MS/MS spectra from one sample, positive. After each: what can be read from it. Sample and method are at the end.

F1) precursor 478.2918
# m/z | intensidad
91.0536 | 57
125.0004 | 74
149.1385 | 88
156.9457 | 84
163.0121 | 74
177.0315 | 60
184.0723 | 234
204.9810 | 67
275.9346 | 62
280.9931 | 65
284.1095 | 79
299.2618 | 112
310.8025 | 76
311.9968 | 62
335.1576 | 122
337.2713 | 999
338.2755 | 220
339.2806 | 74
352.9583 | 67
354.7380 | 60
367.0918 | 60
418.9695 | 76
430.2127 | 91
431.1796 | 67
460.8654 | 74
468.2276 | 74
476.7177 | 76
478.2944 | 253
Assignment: Ion formula probably C23H45NO7P+. It comes off at 428 s.

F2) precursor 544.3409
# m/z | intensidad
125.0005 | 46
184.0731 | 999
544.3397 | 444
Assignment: A weak lead: LPC 20:4, C28H50NO7P, [M+H]+. It comes off at 431 s.
Peaks: 544.3397 C28H51NO7P+ precursor; 184.0731 C5H15NO4P+; 125.0005 C2H6O4P+

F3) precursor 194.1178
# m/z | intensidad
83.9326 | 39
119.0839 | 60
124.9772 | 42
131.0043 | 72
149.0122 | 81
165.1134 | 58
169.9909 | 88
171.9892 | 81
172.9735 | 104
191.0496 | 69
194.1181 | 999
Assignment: Ion formula probably C11H16NO2+. A better scan would help confirm this. It comes off at 427 s.

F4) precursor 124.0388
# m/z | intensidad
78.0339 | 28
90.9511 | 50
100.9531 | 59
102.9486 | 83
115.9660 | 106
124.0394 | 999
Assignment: Ion formula probably C6H6NO2+. It comes off at 434 s.

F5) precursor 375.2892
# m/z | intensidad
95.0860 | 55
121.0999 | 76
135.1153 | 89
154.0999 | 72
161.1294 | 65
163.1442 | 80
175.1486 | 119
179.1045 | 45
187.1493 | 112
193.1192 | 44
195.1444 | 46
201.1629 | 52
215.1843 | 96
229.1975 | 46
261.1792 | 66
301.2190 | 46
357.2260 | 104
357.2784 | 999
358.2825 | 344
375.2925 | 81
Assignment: Likely formula C24H38O3 ([M+H]+, ion C24H39O3+). It comes off at 402 s.
Peaks: 375.2925 C24H39O3+ precursor; 357.2784 C24H37O2+; 201.1629 C15H21+; 175.1486 C13H19+; 95.0860 C7H11+

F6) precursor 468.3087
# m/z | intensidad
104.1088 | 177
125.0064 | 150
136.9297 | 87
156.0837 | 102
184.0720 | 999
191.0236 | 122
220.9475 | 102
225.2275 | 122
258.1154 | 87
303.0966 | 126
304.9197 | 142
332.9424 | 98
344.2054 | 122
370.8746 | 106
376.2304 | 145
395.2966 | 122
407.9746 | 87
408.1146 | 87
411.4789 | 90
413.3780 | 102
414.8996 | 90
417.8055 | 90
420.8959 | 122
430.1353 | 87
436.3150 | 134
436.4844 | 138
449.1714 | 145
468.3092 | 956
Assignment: Ion formula probably C22H47NO7P+. It comes off at 405 s.

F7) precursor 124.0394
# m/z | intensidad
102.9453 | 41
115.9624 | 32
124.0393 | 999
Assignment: Ion formula probably C6H6NO2+. A better scan would help confirm this. It comes off at 436 s.

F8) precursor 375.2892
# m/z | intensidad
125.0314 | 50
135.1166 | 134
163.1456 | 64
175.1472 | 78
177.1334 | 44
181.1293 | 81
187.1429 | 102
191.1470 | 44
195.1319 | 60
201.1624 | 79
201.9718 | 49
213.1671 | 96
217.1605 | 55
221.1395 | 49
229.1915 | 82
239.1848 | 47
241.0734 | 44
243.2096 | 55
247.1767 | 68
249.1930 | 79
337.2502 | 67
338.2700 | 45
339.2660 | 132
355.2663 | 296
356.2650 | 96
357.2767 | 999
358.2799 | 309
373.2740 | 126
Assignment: Likely formula C24H38O3 ([M+H]+, ion C24H39O3+). It comes off at 412 s.

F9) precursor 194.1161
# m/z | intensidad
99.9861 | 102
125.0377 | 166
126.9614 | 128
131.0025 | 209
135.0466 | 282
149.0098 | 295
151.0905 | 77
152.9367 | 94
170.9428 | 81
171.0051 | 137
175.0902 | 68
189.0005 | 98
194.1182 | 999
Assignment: Ion formula probably C11H16NO2+. A better scan would help confirm this. Much of the strong signal is not assigned to this ion. It comes off at 426 s.

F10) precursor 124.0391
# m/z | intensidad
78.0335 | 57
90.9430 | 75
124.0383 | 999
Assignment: The ion is C6H6NO2+. It comes off at 402 s.

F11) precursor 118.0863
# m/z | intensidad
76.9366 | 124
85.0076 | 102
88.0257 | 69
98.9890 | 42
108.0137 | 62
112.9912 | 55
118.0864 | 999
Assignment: Ion formula probably C5H12NO2+. It comes off at 421 s.

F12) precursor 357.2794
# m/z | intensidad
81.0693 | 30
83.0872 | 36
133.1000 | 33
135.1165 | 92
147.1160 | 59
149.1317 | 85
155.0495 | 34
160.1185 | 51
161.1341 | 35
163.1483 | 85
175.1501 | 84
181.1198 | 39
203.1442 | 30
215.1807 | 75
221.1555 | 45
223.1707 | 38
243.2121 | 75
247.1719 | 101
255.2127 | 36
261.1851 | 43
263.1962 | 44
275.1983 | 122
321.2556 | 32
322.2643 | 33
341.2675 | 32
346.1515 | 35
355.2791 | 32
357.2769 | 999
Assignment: Ion formula probably C24H37O2+. It comes off at 405 s.

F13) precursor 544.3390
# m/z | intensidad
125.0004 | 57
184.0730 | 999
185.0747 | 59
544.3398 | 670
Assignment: A weak lead: LPC 20:4, C28H50NO7P, [M+H]+. It comes off at 432 s.
Peaks: 544.3398 C28H51NO7P+ precursor; 184.0730 C5H15NO4P+; 125.0004 C2H6O4P+

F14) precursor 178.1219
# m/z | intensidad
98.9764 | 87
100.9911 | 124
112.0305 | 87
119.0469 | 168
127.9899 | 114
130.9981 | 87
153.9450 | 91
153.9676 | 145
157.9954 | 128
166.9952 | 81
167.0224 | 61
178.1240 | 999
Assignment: The ion is C11H16NO+. A better scan would help confirm this. It comes off at 427 s.

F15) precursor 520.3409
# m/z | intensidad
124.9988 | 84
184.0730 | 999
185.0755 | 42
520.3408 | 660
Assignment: Likely formula C26H50NO7P ([M+H]+, ion C26H51NO7P+). Likely class: Glycerophospholipids. It comes off at 430 s.
Peaks: 520.3408 C26H51NO7P+ precursor; 184.0730 C5H15NO4P+; 124.9988 C2H6O4P+

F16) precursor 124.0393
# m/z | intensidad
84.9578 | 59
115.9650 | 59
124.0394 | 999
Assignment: Ion formula probably C6H6NO2+. A better scan would help confirm this. It comes off at 437 s.

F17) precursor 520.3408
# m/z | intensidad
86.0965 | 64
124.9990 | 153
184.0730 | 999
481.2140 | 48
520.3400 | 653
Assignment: Likely formula C26H50NO7P ([M+H]+, ion C26H51NO7P+). It comes off at 432 s.
Peaks: 520.3400 C26H51NO7P+ precursor; 184.0730 C5H15NO4P+; 124.9990 C2H6O4P+; 86.0965 C5H12N+

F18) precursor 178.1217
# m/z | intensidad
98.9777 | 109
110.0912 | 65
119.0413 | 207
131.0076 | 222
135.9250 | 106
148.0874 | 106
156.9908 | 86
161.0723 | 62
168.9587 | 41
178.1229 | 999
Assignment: Ion formula probably C11H16NO+. A better scan would help confirm this. It comes off at 432 s.

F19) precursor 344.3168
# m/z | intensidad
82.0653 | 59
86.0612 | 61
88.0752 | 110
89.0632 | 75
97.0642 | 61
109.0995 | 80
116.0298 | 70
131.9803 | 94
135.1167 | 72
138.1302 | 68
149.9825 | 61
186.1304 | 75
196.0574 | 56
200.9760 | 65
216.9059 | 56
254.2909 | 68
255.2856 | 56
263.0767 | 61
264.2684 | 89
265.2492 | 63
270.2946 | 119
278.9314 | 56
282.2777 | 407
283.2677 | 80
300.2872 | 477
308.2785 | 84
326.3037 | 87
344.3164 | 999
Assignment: The ion is C20H42NO3+. A better scan would help confirm this. It comes off at 440 s.

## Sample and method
Sample origin: Mus musculus
MS platform: maXis
Sample metadata: material: feces; health: NASH, obesity, HCC; strain: C57Bl/6; extract: ethanol-water (9:1); genotype: wild type; treatment: high-fat diet; antibiotics: none; method: reverse phase C18, ESI positive, maXis Impact HD; time: 11 months
Data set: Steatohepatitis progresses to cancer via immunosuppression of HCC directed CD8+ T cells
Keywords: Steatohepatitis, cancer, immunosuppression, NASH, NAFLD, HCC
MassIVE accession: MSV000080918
